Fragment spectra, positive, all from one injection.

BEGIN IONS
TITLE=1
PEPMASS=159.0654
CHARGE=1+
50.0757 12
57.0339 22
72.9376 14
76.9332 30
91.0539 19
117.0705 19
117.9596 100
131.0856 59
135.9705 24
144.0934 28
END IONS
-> Reads as inorganic or metal-containing ion. This scan alone may not settle the call. Elutes at 181 s.

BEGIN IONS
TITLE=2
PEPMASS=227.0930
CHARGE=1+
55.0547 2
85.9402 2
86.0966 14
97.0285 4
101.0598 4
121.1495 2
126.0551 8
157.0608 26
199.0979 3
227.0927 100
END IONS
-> Mass differences fit CO to 199.0979. Low-mass fragments fit 101.0598 C5H9O2+, 97.0285 C5H5O2+, 86.0966 C5H12N+, 55.0547 C4H7+. Elutes at 183 s.

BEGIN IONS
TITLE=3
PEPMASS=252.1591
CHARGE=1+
206.1542 44 C13H20NO+ (loss of CH2O2)
234.1488 44 C14H20NO2+ (loss of H2O)
247.1221 5
252.1590 100 precursor
END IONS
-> Likely formula C14H21NO3 ([M+H]+, ion C14H22NO3+). Elutes at 184 s.
Possible structures for C14H21NO3 [M+H]+ (probability): CCN1C(=O)C2C3CC4C(OC1(C(C)C)C42)C3O, p=7%; CCCCN1CCC2C=CCC(C(=O)O)C2C1=O, p=6%; something else, p=87%

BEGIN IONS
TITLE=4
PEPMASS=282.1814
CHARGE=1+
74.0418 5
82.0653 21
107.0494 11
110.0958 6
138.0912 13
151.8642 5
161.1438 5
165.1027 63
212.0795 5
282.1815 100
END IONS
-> Formula candidates: C14H24N3O3+ (score 0.87, explains 71%). If right, neutral C14H23N3O3, [M+H]+. Under C14H24N3O3+: fragments: 165.1027 C9H13N2O+, 138.0912 C8H12NO+, 110.0958 C7H12N+, 107.0494 C7H7O+, 82.0653 C5H8N+. Elutes at 185 s.

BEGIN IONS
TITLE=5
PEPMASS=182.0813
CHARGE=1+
56.9653 7
113.9639 9
116.9720 24
118.9674 13
136.0757 100 C8H10NO+ (loss of CH2O2)
140.0687 10
140.9514 15
153.0225 7
164.0704 76 C9H10NO2+ (loss of H2O)
END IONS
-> Likely formula C9H11NO3 ([M+H]+, ion C9H12NO3+). Elutes at 187 s.
Possible structures for C9H11NO3 [M+H]+ (probability): Tyrosine, NC(Cc1ccc(O)cc1)C(=O)O, p=13%; something else, p=87%

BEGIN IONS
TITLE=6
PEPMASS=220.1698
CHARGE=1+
133.1008 1 C10H13+ (loss of C4H9NO)
144.1879 1
157.8565 1
159.1167 1 C12H15+ (loss of C2H7NO)
161.0960 1 C11H13O+ (loss of C3H9N)
173.1332 1 C13H17+ (loss of CH5NO)
176.1431 10 C12H18N+ (loss of C2H4O)
177.0915 2
193.0689 1
220.1696 100 precursor
END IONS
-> Likely formula C14H21NO ([M+H]+, ion C14H22NO+). Elutes at 188 s.
Possible structures for C14H21NO [M+H]+ (probability): CC(=O)C1C2C(CN1C)C1CCC2C12CC2, p=9%; 2-methyl-5-(2,3,5,6-tetramethylphenyl)-1,3-oxazolidine, Cc1cc(C)c(C)c(C2CNC(C)O2)c1C, p=5%; 5-methoxy-N-propyl-1,2,3,4-tetrahydronaphthalen-2-amine, CCCNC1CCc2c(cccc2OC)C1, p=3%; something else, p=83%

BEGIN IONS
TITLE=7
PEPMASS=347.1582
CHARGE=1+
81.0700 4 C6H9+
105.0448 4 C6H5N2+
204.0631 41 C9H11NNaO3+ (loss of C7H13NO2)
329.2086 4
347.1579 100 precursor
END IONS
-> Best ion formula, uncertain: C16H24N2NaO5+. Elutes at 188 s.

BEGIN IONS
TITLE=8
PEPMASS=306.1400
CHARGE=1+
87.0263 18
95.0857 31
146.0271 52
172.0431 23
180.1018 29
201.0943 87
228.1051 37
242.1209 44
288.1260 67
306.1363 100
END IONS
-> Low-mass fragments fit 95.0857 C7H11+. Elutes at 189 s.

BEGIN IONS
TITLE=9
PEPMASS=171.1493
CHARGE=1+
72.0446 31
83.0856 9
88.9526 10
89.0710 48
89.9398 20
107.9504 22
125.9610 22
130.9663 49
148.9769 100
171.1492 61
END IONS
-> Best ion formula, uncertain: C9H19N2O+. Much of the strong signal is not assigned to this ion. Elutes at 189 s.

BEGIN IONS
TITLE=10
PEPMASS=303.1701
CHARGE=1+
124.0758 22 C7H10NO+ (loss of C10H13NO2)
180.1018 100 C10H14NO2+ (loss of C7H9NO)
303.1714 7 precursor
END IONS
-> Best ion formula, uncertain: C17H23N2O3+. Elutes at 191 s.

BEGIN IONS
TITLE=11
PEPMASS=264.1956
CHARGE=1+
55.0548 7 C4H7+
96.9496 4
101.0597 15 C5H9O2+ (loss of C11H17N)
116.9885 4
132.9647 4
164.1434 47 C11H18N+ (loss of C5H8O2)
220.2542 5
247.0752 35
264.1956 100 precursor
END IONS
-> Best ion formula, uncertain: C16H26NO2+. This scan alone may not settle the call. Elutes at 192 s.

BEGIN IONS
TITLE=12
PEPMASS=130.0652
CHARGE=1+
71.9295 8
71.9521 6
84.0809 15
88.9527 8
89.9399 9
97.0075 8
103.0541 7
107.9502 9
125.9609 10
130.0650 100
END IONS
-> Best ion formula, uncertain: C9H8N+. This scan alone may not settle the call. Elutes at 192 s.

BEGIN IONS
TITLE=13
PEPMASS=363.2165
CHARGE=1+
107.0849 6 C8H11+
151.0755 6 C9H11O2+
212.1548 6
251.1794 8 C19H23+ (loss of C2H8O5)
270.1953 6
288.2079 31 C19H28O2+•
327.1955 8 C21H27O3+ (loss of 2 H2O)
345.2079 11
363.2179 100 precursor
END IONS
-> Best ion formula, uncertain: C21H31O5+. Elutes at 193 s.
Possible structures for C21H30O5 [M+H]+ (probability): CC12CCC(=O)C=C1CCC1C2C(=O)CC2(C)C1CCC2(O)C(O)CO, p=44%; CC12CCC(=O)CC1CCC1C2C2CC34C(OC(O)C(O)C3CCC14)O2, p=8%; CC12CCC(=O)C=C1C(O)CC1C2CCC2(C)C1CCC2(O)C(=O)CO, p=5%; something else, p=43%

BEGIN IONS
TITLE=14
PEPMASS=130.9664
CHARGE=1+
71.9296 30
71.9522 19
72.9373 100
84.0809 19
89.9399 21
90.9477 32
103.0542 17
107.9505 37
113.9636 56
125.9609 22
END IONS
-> Reads as inorganic or metal-containing ion. Elutes at 193 s.

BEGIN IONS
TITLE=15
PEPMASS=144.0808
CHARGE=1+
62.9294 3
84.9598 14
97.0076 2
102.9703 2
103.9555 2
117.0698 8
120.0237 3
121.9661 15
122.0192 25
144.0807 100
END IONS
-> Composition C10H10N+; not identified further. Possibly formed in the source. Elutes at 196 s.

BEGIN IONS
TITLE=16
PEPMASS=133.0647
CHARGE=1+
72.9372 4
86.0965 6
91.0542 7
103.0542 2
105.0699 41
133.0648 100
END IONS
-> Mass differences fit CO to 105.0699, C2H2O to 91.0542. Low-mass fragments fit 105.0699 C8H9+, 91.0542 C7H7+, 86.0965 C5H12N+. Elutes at 197 s.

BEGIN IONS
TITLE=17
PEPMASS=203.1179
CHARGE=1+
55.0547 12 C4H7+ (loss of C8H8N2O)
61.0111 6
83.0857 15 C6H11+ (loss of C6H4N2O)
97.1012 27
107.0851 4 C8H11+ (loss of C4H4N2O)
125.0962 18 C8H13O+ (loss of C4H2N2)
144.0808 100 C10H10N+ (loss of C2H5NO)
186.0911 9 C12H12NO+ (loss of NH3)
END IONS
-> Likely formula C12H14N2O ([M+H]+, ion C12H15N2O+). Likely class: Indoles and derivatives. This scan alone may not settle the call. Elutes at 198 s.
Possible structures for C12H14N2O [M+H]+ (probability): N-Acetyltryptamine, CC(=O)NCCc1c[nH]c2ccccc12, p=33%; something else, p=67%

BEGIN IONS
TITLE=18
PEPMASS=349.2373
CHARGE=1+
81.0700 19 C6H9+
95.0852 9 C7H11+
107.0853 8 C8H11+
136.0618 15
145.1010 7 C11H13+
147.1171 21 C11H15+
159.1166 15 C12H15+ (loss of C9H18O4)
195.1159 7
313.2145 8
349.2389 100 precursor
END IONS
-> [M+H]+ of C21H32O4; a weak lead is Alfadolone, CC12CC(=O)C3C(CCC4CC(O)CCC43C)C1CCC2C(=O)CO or something close to it. Elutes at 199 s.
Possible structures (probability): Alfadolone, CC12CC(=O)C3C(CCC4CC(O)CCC43C)C1CCC2C(=O)CO as [M+H]+, p=30%; CC(=O)C1(O)CCC2C3CCC4CC(O)CCC4(C)C3C(=O)CC21C as [M+H]+, p=7%; CC(=O)C1CCC2C3CCC4CC(O)C(O)CC4(C)C3C(=O)CC12C as [M+H]+, p=5%; CC12CCC(O)CC1CCC1C2C(O)CC2(C)C1CCC2(O)C(=O)CO as [M+H-H2O]+, p=3%; something else, p=55%

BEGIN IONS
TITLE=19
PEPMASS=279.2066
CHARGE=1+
55.0549 18 C4H7+
83.0494 3 C5H7O+ (loss of C11H20N2O)
83.9475 3
101.0598 30 C5H9O2+ (loss of C11H18N2)
120.0815 3 C8H10N+ (loss of C8H17NO2)
123.0920 17 C7H11N2+ (loss of C9H16O2)
179.1539 34 C11H19N2+ (loss of C5H8O2)
180.1588 3
254.9200 3
279.2064 100 precursor
END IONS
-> Best ion formula, uncertain: C16H27N2O2+. Elutes at 199 s.

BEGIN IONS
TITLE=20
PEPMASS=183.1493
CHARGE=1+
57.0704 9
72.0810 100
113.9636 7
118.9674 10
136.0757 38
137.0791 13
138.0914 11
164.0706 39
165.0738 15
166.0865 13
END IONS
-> Composition C10H19N2O+; not identified further. Much of the strong signal is not assigned to this ion. Elutes at 200 s.

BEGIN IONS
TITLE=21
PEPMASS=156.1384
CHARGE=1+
56.9653 5
57.0704 19 C4H9+ (loss of C5H9NO)
72.0810 100 C4H10N+ (loss of C5H8O)
72.9374 7
97.0283 10
110.0713 7
113.9636 6
114.9661 5
115.9639 8
END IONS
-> Likely formula C9H17NO ([M+H]+, ion C9H18NO+). Elutes at 201 s.

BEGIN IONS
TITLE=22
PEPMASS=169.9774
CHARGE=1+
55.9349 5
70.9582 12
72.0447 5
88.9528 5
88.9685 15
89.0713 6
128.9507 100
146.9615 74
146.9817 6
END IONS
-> Reads as inorganic or metal-containing ion. Elutes at 201 s.

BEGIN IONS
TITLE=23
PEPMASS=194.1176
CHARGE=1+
58.0657 15 C3H8N+ (loss of C8H8O2)
71.9521 16
111.9684 6
112.9784 5
130.9890 9
135.0441 54 C8H7O2+ (loss of C3H9N)
136.0475 4
194.1174 100 precursor
END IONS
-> Likely formula C11H16NO2 ([M]+, ion C11H16NO2+). Elutes at 201 s.
Possible structures for C11H16NO2 [M]+ (probability): (4-carboxyphenyl)methyl-trimethylazanium, C[N+](C)(C)Cc1ccc(C(=O)O)cc1, p=48%; (3-carboxyphenyl)methyl-trimethylazanium, C[N+](C)(C)Cc1cccc(C(=O)O)c1, p=3%; something else, p=49%

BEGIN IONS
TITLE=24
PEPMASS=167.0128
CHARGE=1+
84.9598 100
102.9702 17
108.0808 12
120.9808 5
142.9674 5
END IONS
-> Likely calcium adduct ion: CaC5H7N2O2+. Elutes at 207 s.

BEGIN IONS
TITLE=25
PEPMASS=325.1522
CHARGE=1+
77.9887 6
107.0489 11 C7H7O+
133.1392 6
202.0831 100 C10H13NNaO2+ (loss of C7H9NO)
203.0875 7
264.2425 6
264.8224 6
290.7772 7
END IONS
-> Best ion formula, uncertain: C17H22N2NaO3+. Elutes at 211 s.
Possible structures for C17H22N2O3 [M+Na]+ (probability): trichostatin A, CC(C=CC(=O)NO)=CC(C)C(=O)c1ccc(N(C)C)cc1, p=11%; something else, p=89%

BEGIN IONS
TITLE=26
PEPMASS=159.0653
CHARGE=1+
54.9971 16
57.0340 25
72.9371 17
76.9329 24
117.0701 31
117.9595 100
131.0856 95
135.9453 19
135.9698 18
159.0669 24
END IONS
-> Best ion formula, uncertain: C7H11O4+. This scan alone may not settle the call. Elutes at 214 s.

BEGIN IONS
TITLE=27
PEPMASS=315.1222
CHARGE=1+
107.0492 24 C7H7O+
123.0440 13 C7H7O2+ (loss of C11H12O3)
133.0647 100 C9H9O+ (loss of C9H10O4)
149.0600 25 C9H9O2+ (loss of C9H10O3)
165.0546 10 C9H9O3+ (loss of C9H10O2)
279.1014 13 C18H15O3+ (loss of 2 H2O)
297.1119 18 C18H17O4+ (loss of H2O)
315.1217 5 precursor
END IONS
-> [M+H]+ of C18H18O5; a weak lead is 6-Hydroxyenterolactone, O=C1OCC(Cc2cccc(O)c2)C1Cc1cc(O)ccc1O or something close to it. Likely class: Furanoid lignans. Elutes at 214 s.
Possible structures for C18H18O5 [M+H]+ (probability): 5-Hydroxyenterolactone, O=C1OCC(Cc2cccc(O)c2)C1Cc1cc(O)cc(O)c1, p=26%; 4'-Hydroxyenterolactone, O=C1OCC(Cc2ccc(O)c(O)c2)C1Cc1cccc(O)c1, p=10%; 4-Hydroxyenterolactone, O=C1OCC(Cc2cccc(O)c2)C1Cc1ccc(O)c(O)c1, p=8%; 6'-Hydroxyenterolactone, O=C1OCC(Cc2cc(O)ccc2O)C1Cc1cccc(O)c1, p=4%; 6-Hydroxyenterolactone, O=C1OCC(Cc2cccc(O)c2)C1Cc1cc(O)ccc1O, p=4%; something else, p=48%

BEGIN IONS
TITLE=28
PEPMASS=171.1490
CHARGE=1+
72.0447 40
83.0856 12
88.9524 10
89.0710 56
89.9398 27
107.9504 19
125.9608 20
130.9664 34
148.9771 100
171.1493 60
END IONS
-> Best ion formula, uncertain: C9H19N2O+. Much of the strong signal is not assigned to this ion. Elutes at 217 s.

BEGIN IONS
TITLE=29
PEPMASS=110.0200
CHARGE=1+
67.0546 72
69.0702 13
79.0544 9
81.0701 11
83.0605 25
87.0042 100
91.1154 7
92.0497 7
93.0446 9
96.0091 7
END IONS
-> No confident match or formula. Elutes at 218 s.

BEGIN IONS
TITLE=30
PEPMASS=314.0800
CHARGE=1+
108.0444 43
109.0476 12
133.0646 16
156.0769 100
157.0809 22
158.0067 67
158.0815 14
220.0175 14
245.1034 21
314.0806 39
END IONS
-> Low-mass fragments fit 158.0815 C7H12NO3+, 156.0769 C6H10N3O2+, 108.0444 C6H6NO+. Elutes at 218 s.

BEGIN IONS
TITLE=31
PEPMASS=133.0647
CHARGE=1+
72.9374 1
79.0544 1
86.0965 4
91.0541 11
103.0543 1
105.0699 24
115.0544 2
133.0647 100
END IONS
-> Mass differences fit CO to 105.0699, C2H2O to 91.0541. Low-mass fragments fit 115.0544 C9H7+, 105.0699 C8H9+, 91.0541 C7H7+, 86.0965 C5H12N+, 79.0544 C6H7+. Elutes at 220 s.

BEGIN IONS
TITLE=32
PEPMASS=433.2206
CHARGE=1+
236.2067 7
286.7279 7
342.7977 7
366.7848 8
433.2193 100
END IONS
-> Best ion formula, uncertain: C22H34NaO7+. This scan alone may not settle the call. Elutes at 221 s.

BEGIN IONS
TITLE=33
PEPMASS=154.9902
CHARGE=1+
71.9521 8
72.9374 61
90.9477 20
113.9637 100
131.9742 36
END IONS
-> Reads as inorganic or metal-containing ion. Elutes at 221 s.

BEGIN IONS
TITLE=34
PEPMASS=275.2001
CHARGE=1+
55.0551 8 C4H7+
81.0703 8 C6H9+ (loss of C12H18O2)
95.0857 8 C7H11+ (loss of C11H16O2)
105.0702 16 C8H9+ (loss of C10H18O2)
109.0657 10 C7H9O+ (loss of C11H18O)
133.1013 9 C10H13+ (loss of C8H14O2)
145.1016 9 C11H13+ (loss of C7H14O2)
147.1180 9
176.1431 25
275.2005 100 precursor
END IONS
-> Composition C18H27O2+; not identified further. Elutes at 222 s.

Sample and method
Organism or sample type: Rattus norvegicus
Instrument: Q Exactive
Preparation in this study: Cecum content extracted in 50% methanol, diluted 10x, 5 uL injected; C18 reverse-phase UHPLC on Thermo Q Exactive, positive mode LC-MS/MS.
Run details: extract: 50% MeOH; material: cecum; method: C18 reverse phase, positive mode, Q Exactive; setting: site MI
Dataset: CMI - SEED - Cecum Metabolomics
